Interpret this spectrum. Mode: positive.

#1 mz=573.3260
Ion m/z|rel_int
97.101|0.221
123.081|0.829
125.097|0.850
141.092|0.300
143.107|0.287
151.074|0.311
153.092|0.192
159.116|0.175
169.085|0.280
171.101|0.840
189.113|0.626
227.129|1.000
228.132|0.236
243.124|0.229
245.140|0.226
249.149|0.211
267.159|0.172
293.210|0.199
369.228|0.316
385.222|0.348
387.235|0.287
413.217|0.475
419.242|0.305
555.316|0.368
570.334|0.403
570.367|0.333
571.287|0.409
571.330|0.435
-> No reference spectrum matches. Formula: undetermined. Neutral losses: H2O to 555.316. Small ions: 171.101 C9H15O3+, 143.107 C8H15O2+, 141.092 C8H13O2+, 123.081 C8H11O+, 97.101 C7H13+. Elutes at 369 s.

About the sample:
Organism or sample type: Homo sapiens
Instrument: maXis
Study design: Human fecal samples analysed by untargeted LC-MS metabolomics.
Preparation in this study: C18 reversed-phase UPLC coupled to Bruker Daltonics maXis Impact QTOF mass spectrometer.
Material: feces
Method: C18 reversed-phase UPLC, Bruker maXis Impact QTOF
Project: ONR - Human- QTOF
